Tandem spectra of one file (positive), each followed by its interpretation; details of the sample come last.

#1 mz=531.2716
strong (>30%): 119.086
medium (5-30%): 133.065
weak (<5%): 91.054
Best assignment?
Low-mass fragments fit 119.086 C9H11+. Ranked ion formulas (unconfirmed): C26H44O9P+, score 0.68; C31H40NaO6+, score 0.10. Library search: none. RT 5.6 min.

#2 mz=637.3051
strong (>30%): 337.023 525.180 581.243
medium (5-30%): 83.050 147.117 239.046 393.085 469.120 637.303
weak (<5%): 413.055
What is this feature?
Mass differences fit C4H8 to 581.243. Fragment formulas: 581.243 C29H43O8P2+, 525.180 C25H35O8P2+, 393.085 C15H23O8P2+, 337.023 C11H15O8P2+, 147.117 C11H15+, 83.050 C5H7O+. Tentatively CC(C)(C)c1ccc(OP2(=O)OCC3(CO2)COP(=O)(Oc2ccc(C(C)(C)C)cc2C(C)(C)C)OC3)c(C(C)(C)C)c1 (C33H50O8P2, [M+H]+). (p = 0.65). RT 5.6 min.
Candidates for C33H50O8P2 [M+H]+, with the chance of each: 65% CC(C)(C)c1ccc(OP2(=O)OCC3(CO2)COP(=O)(Oc2ccc(C(C)(C)C)cc2C(C)(C)C)OC3)c(C(C)(C)C)c1; 35% not listed

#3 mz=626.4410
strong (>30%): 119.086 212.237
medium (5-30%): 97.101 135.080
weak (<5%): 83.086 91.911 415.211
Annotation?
Ranked ion formulas (unconfirmed): C38H60NO6+, score 0.78. Assuming C38H60NO6+: main product ions: 212.237 C14H30N+, 119.086 C9H11+. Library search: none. RT 4.8 min.

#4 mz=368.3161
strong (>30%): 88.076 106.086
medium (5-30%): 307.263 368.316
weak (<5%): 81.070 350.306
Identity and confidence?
Likely the lipid FA 18:2 amide of diethanolamine (C22H41NO3, [M+H]+). (p = 0.70). RT 5.4 min.

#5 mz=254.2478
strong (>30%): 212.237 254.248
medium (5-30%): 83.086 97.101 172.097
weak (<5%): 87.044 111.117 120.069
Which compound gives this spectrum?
Mass differences fit C2H2O to 212.237. C16H32NO+; most likely C16H31NO as [M+H]+. No structure assigned. (p = 0.86). RT 5.4 min.

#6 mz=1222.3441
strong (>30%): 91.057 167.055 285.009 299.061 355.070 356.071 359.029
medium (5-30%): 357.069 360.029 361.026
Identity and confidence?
Reads as siloxane background ion. (p = 0.95). RT 6.8 min.

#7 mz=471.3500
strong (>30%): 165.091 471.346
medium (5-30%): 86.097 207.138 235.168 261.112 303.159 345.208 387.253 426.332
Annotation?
Low-mass fragments fit 165.091 C10H13O2+, 86.097 C5H12N+. Possible markers: 86.097 (leucine or isoleucine immonium). No formula scored well. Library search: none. RT 5.1 min.

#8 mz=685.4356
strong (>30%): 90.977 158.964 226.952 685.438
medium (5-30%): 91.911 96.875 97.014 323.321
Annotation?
Tentative composition C42H63NaO4P+. Another ion of the same compound would help confirm this. Much of the strong signal is not assigned to this ion. RT 7.7 min.

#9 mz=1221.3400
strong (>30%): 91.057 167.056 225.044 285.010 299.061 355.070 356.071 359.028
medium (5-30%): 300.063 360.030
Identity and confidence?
Reads as siloxane background ion. (p = 0.95). RT 6.7 min.

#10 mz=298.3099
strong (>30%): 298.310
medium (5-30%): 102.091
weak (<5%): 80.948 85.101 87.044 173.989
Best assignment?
C19H40NO+; most likely C19H39NO as [M+H]+. No structure assigned. (p = 0.78). RT 5.8 min.

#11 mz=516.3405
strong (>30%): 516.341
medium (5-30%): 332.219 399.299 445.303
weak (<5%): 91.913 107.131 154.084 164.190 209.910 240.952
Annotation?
C27H47N3NaO5+; most likely C27H47N3O5 as [M+Na]+. No structure assigned. (p = 0.77). RT 5.3 min.

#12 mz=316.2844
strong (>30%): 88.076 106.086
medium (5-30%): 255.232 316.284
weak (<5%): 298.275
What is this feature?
[M+H]+ of C18H37NO3; probably N,N-bis(2-hydroxyethyl)tetradecanamide, CCCCCCCCCCCCCC(=O)N(CCO)CCO or a near isomer. Class: Fatty Acyls. (p = 0.73). RT 5.2 min.
Candidates for C18H37NO3 [M+H]+, with the chance of each: 73% N,N-bis(2-hydroxyethyl)tetradecanamide, CCCCCCCCCCCCCC(=O)N(CCO)CCO; 27% not listed

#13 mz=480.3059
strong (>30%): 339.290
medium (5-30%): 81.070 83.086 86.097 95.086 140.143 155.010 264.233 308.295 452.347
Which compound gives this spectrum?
Low-mass fragments fit 140.143 C9H18N+, 95.086 C7H11+, 86.097 C5H12N+, 83.086 C6H11+, 81.070 C6H9+. No formula scored well. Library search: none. RT 5.2 min.

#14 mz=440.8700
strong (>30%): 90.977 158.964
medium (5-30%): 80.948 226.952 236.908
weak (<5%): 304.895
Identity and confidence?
Reads as inorganic or metal-containing ion. (p = 0.80). RT 7.7 min.

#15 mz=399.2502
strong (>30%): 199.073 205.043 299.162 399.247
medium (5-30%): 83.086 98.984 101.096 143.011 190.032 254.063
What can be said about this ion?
Low-mass fragments fit 101.096 C6H13O+, 83.086 C6H11+. No formula scored well. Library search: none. RT 5.9 min.

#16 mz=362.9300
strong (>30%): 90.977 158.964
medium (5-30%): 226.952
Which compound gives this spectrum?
Likely salt cluster ion: C2H9O10SNa6+. (p = 0.97). RT 7.6 min.

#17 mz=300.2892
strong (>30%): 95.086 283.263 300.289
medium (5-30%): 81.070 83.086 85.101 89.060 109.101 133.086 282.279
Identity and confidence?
Mass differences fit NH3 to 283.263, H2O to 282.279. [M+H]+ of C18H37NO2; probably Palmitoylethanolamide, CCCCCCCCCCCCCCCC(=O)NCCO or a near isomer. (p = 0.75). RT 5.5 min.
Candidates for C18H37NO2 [M+H]+, with the chance of each: 75% Palmitoylethanolamide, CCCCCCCCCCCCCCCC(=O)NCCO; 4% 2-aminoethyl hexadecanoate, CCCCCCCCCCCCCCCC(=O)OCCN; 21% not listed

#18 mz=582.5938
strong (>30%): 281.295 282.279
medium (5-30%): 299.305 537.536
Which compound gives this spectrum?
Mass differences fit C2H7N to 537.536. [M+NH4]+ of C36H72N2O2; a weak lead is N-[2-(hexadecanoylamino)ethyl]octadecanamide, CCCCCCCCCCCCCCCCCC(=O)NCCNC(=O)CCCCCCCCCCCCCCC or something close to it. (p = 0.65). RT 7.1 min.
Candidates for C36H72N2O2 [M+NH4]+, with the chance of each: 65% N-[2-(hexadecanoylamino)ethyl]octadecanamide, CCCCCCCCCCCCCCCCCC(=O)NCCNC(=O)CCCCCCCCCCCCCCC; 35% not listed

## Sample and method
Organism or sample type: Pseudomonas sp. 1606
Instrument: Q Exactive
Preparation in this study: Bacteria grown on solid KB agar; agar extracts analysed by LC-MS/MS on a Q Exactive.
Time: 48 h
Data set: Pseud Bac interaction
